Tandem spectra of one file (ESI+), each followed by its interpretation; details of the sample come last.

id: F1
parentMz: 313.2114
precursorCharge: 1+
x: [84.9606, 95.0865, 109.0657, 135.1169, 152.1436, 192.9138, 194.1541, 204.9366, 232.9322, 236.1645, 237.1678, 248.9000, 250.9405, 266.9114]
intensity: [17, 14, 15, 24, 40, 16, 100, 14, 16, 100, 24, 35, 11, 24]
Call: Formula candidates: C16H29N2O4+ 0.11. Fragments with one fitting formula: 152.1436 C10H18N+, 135.1169 C10H15+, 109.0657 C7H9O+, 95.0865 C7H11+. Observed at 245 s.

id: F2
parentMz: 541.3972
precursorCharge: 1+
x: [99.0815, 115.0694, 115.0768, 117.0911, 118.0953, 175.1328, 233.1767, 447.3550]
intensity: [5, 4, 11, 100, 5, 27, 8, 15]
label: ["C6H11O+", null, null, "C6H13O2+", null, "C9H19O3+", null, null]
Call: Likely PPG (9), CC(O)COC(C)COC(C)COC(C)COC(C)COC(C)COC(C)COC(C)COC(C)CO or a close isomer (C27H56O10, [M+H]+). Class: Organooxygen compounds. This scan alone may not settle the call. Observed at 246 s.
Chance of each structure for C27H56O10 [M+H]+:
  PPG (9), CC(O)COC(C)COC(C)COC(C)COC(C)COC(C)COC(C)COC(C)COC(C)CO (0.33)
  none of these (0.67)

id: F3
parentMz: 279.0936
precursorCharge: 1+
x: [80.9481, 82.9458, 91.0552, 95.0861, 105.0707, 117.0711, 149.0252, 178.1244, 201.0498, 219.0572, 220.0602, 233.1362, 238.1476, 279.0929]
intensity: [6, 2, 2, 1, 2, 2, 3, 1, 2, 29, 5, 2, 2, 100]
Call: Best ion formula, uncertain: C18H16OP+. Observed at 247 s.

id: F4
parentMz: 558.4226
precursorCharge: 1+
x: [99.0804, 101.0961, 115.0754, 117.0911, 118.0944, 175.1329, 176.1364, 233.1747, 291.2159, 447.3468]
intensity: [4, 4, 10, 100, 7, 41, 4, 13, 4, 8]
label: ["C6H11O+", null, "C6H11O2+", "C6H13O2+", null, "C9H19O3+", null, "C12H25O4+", null, null]
Call: [M+NH4]+ of C27H56O10; best candidate, uncertain: PPG (9), CC(O)COC(C)COC(C)COC(C)COC(C)COC(C)COC(C)COC(C)COC(C)CO. Class: Organooxygen compounds. Observed at 247 s.
Chance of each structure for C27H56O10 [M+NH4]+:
  PPG (9), CC(O)COC(C)COC(C)COC(C)COC(C)COC(C)COC(C)COC(C)COC(C)CO (0.67)
  none of these (0.33)

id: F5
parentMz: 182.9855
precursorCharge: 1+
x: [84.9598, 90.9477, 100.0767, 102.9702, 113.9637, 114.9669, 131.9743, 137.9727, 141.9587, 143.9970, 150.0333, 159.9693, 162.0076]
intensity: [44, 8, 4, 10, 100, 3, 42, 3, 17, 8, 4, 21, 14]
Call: Likely inorganic or metal-containing ion. Observed at 248 s.

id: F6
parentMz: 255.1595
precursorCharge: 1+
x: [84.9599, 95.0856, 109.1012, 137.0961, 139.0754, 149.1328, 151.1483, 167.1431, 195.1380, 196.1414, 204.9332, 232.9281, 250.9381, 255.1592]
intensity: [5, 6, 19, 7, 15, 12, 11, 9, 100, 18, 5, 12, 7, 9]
label: [null, "C7H11+ (C7H12O4 lost)", "C8H13+ (C6H10O4 lost)", "C9H13O+ (C5H10O3 lost)", "C8H11O2+ (C6H12O2 lost)", "C11H17+ (C3H6O4 lost)", "C11H19+ (C3H4O4 lost)", "C11H19O+ (C3H4O3 lost)", "C12H19O2+ (C2H4O2 lost)", null, null, null, null, "C14H23O4+ precursor"]
Call: Ion C14H23O4+, likely [M+H]+ of C14H22O4; structure open. Observed at 249 s.

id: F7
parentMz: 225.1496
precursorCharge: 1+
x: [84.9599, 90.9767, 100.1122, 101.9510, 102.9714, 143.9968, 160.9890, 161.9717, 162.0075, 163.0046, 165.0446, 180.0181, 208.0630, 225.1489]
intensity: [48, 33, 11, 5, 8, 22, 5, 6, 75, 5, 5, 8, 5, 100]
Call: Best ion formula, uncertain: C13H21O3+. This scan alone may not settle the call. Much of the strong signal is not assigned to this ion. Observed at 250 s.

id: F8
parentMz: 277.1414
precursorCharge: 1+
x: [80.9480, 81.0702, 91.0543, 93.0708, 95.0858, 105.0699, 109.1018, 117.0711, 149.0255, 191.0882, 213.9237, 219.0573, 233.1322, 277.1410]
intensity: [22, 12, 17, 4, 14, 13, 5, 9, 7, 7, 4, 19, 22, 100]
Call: Fragments with one fitting formula: 109.1018 C8H13+, 105.0699 C8H9+, 95.0858 C7H11+, 93.0708 C7H9+, 91.0543 C7H7+, 81.0702 C6H9+. Possible markers: 91.0543 (benzyl or tropylium). Observed at 250 s.

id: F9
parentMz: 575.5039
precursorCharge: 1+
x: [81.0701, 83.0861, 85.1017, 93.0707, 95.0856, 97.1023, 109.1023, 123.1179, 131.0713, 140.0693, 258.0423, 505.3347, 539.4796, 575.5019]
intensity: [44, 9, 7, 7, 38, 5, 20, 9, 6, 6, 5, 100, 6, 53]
label: ["C6H9+", "C6H11+", "C6H13+", "C7H9+", "C7H11+", "C7H13+", "C8H13+", "C9H15+", "C6H11O3+", null, null, null, "C37H63O2+ (2 H2O lost)", "C37H67O4+ precursor"]
Call: Best ion formula, uncertain: C37H67O4+. The call may need more than this one scan. Observed at 250 s.

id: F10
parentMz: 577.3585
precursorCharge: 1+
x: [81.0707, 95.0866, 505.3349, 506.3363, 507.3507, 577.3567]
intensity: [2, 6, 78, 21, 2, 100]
label: [null, "C7H11+", null, null, null, "C27H54NaO11+ precursor"]
Call: Best ion formula, uncertain: C27H54NaO11+. This scan alone may not settle the call. Observed at 252 s.
Chance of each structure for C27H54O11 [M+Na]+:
  CCCCCCCCOCCOCCOCCOCCOCCOCCOCCOCCOCCC(=O)O (0.32)
  none of these (0.68)

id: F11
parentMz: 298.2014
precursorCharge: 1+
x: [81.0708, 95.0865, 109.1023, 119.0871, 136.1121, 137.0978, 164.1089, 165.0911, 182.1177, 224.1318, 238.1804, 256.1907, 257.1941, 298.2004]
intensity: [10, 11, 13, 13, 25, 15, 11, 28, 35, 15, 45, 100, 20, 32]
label: ["C6H9+", "C7H11+", "C8H13+ (C8H15NO4 lost)", null, "C9H14N+ (C7H14O4 lost)", null, null, "C10H13O2+ (C6H15NO2 lost)", "C10H16NO2+ (C6H12O2 lost)", null, "C14H24NO2+ (C2H4O2 lost)", "C14H26NO3+ (C2H2O lost)", null, "C16H28NO4+ precursor"]
Call: Best ion formula, uncertain: C16H28NO4+. Observed at 252 s.

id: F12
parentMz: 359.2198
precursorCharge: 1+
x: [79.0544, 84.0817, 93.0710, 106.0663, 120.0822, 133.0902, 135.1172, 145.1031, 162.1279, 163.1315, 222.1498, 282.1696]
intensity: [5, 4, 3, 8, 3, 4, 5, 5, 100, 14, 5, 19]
label: ["C6H7+", "C5H10N+", null, "C7H8N+", null, null, "C10H15+", null, "C11H16N+ (C6H15NO6 lost)", null, "C13H20NO2+ (C4H11NO4 lost)", "C15H24NO4+ (C2H7NO2 lost)"]
Call: Best ion formula, uncertain: C17H31N2O6+. Another ion of the same compound would help confirm this. Observed at 253 s.

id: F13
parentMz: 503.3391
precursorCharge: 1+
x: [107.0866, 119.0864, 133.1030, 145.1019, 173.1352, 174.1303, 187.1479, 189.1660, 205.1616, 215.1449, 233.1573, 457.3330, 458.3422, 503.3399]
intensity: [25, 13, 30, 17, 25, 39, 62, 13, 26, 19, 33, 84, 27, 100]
label: ["C8H11+", "C9H11+", null, "C11H13+", null, null, "C14H19+", null, null, null, null, "C29H45O4+ (CH2O2 lost)", "C29H46O4+•", "C30H47O6+ precursor"]
Call: Best ion formula, uncertain: C30H47O6+. This scan alone may not settle the call. Observed at 254 s.

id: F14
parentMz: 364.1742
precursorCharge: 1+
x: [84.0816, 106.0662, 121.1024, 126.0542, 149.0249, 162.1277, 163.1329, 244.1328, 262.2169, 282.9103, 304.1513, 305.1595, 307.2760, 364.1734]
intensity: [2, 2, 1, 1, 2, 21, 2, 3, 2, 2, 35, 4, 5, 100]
label: ["C5H10N+", "C7H8N+", "C9H13+", "C6H8NO2+", null, "C11H16N+", null, null, null, null, "C15H23NNaO4+ (C2H4O2 lost)", "C15H24NNaO4+•", null, "C17H27NNaO6+ precursor"]
Call: Ion C17H27NNaO6+, likely [M+Na]+ of C17H27NO6; structure open. Observed at 254 s.

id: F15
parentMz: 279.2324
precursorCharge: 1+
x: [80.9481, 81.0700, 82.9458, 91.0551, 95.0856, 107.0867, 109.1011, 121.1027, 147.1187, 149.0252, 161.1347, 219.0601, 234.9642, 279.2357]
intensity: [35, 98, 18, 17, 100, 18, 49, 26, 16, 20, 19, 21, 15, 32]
label: [null, "C6H9+ (C12H22O2 lost)", null, "C7H7+ (C11H24O2 lost)", "C7H11+ (C11H20O2 lost)", "C8H11+ (C10H20O2 lost)", "C8H13+ (C10H18O2 lost)", null, null, null, null, null, null, null]
Call: The ion is C18H31O2+. This scan alone may not settle the call. Observed at 255 s.

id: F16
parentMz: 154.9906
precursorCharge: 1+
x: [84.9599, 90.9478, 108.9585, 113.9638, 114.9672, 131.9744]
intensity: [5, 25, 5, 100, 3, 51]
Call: Likely inorganic or metal-containing ion. Observed at 255 s.

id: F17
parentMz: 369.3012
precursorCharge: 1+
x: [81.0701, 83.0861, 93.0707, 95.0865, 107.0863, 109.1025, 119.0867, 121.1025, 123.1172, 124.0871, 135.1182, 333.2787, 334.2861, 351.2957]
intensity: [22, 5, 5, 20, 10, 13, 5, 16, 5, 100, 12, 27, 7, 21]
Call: The ion is C22H41O4+. Observed at 257 s.

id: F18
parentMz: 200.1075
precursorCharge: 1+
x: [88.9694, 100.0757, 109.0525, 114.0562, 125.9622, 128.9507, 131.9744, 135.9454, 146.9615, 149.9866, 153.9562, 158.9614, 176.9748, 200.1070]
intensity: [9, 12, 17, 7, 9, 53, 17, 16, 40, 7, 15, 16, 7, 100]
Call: Ion C13H14NO+, likely [M+H]+ of C13H13NO; structure open. Much of the strong signal is not assigned to this ion. Observed at 259 s.

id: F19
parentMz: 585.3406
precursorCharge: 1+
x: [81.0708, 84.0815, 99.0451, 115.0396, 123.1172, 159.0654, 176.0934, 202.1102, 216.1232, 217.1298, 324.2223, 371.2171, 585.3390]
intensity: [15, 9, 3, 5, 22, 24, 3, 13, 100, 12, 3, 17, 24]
label: ["C6H9+", "C5H10N+", null, "C5H7O3+", "C9H15+", "C7H11O4+", null, "C12H14N2O+•", "C10H18NO4+", null, null, "C18H31N2O6+", "C29H49N2O10+ precursor"]
Call: Best ion formula, uncertain: C29H49N2O10+. Observed at 260 s.

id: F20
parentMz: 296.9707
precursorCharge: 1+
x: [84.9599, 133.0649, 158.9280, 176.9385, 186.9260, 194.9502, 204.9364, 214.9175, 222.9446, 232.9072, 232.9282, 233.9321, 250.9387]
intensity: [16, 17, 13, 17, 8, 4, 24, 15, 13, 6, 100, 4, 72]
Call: Likely inorganic or metal-containing ion. Observed at 261 s.

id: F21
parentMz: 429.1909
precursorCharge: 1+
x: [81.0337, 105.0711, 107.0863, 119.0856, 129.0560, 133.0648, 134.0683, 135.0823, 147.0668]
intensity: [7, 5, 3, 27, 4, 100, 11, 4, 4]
label: ["C5H5O+", "C8H9+", null, "C9H11+", null, "C9H9O+", null, null, null]
Call: Best ion formula, uncertain: C24H29O7+. Observed at 262 s.

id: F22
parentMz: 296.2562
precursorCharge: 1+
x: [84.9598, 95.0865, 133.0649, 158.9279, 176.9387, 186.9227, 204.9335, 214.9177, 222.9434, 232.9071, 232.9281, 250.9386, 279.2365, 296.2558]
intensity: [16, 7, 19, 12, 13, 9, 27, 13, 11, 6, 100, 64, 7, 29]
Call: Likely inorganic or metal-containing ion. Observed at 262 s.

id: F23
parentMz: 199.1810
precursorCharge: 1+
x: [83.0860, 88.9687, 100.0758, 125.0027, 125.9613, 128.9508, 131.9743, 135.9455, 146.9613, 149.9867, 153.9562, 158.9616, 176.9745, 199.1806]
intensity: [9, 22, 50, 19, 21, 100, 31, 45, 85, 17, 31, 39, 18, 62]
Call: Best ion formula, uncertain: C11H23N2O+. The call may need more than this one scan. Much of the strong signal is not assigned to this ion. Observed at 262 s.

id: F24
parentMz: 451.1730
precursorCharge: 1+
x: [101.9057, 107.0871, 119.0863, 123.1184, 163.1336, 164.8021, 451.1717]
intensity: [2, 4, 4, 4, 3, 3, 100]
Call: Best ion formula, uncertain: C24H28NaO7+. This scan alone may not settle the call. Observed at 263 s.

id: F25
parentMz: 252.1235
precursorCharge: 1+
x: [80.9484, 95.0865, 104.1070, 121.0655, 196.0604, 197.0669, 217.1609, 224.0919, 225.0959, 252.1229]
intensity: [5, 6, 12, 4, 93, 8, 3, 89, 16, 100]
label: [null, "C7H11+ (C6H7NO4 lost)", "C5H14NO+ (C8H4O3 lost)", "C8H9O+ (C5H9NO3 lost)", "C9H10NO4+ (C4H8 lost)", null, null, "C11H14NO4+ (C2H4 lost)", null, "C13H18NO4+ precursor"]
Call: [M+H]+ of C13H17NO4, probably CCOC(=O)c1cc(C(=O)OCC)c(C)nc1C. Observed at 263 s.
Chance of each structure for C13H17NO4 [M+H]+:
  CCOC(=O)c1cc(C(=O)OCC)c(C)nc1C (0.74)
  none of these (0.26)

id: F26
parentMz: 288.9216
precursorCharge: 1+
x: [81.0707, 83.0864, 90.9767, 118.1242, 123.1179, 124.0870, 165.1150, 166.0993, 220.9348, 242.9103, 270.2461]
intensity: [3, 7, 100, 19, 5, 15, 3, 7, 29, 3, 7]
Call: Likely inorganic or metal-containing ion. Observed at 263 s.

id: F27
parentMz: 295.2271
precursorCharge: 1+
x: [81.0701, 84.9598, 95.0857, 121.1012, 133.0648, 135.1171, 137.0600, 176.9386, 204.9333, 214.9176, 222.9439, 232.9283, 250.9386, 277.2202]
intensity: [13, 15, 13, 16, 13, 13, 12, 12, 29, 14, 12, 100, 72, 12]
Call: Best ion formula, uncertain: C18H31O3+. Much of the strong signal is not assigned to this ion. Observed at 264 s.

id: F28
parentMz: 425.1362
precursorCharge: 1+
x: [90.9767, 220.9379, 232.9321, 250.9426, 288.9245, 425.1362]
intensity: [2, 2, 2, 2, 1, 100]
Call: Best ion formula, uncertain: C22H26KO6+. Another ion of the same compound would help confirm this. Observed at 265 s.

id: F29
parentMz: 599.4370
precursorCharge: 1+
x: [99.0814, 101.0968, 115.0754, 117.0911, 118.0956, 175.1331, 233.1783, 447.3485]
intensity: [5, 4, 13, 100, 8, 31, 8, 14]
label: ["C6H11O+", "C6H13O+", "C6H11O2+", "C6H13O2+", null, "C9H19O3+", null, null]
Call: [M+H]+ of C30H62O11; best candidate, uncertain: PPG (10), CC(O)COC(C)COC(C)COC(C)COC(C)COC(C)COC(C)COC(C)COC(C)COC(C)CO. Class: Organooxygen compounds. Observed at 267 s.
Chance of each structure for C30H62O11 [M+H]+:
  PPG (10), CC(O)COC(C)COC(C)COC(C)COC(C)COC(C)COC(C)COC(C)COC(C)COC(C)CO (0.50)
  CC(O)COC(C)COC(C)COC(C)COC(C)COCC(C)OCC(C)OCC(C)OCC(C)OCC(C)O (0.09)
  none of these (0.41)

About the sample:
Species: Zea mays
Instrument: Q-Exactive
Preparation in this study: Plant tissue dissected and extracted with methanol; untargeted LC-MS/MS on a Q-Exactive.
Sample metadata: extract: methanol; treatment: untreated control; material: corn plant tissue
Data set: Corn-Bacillus Interaction V
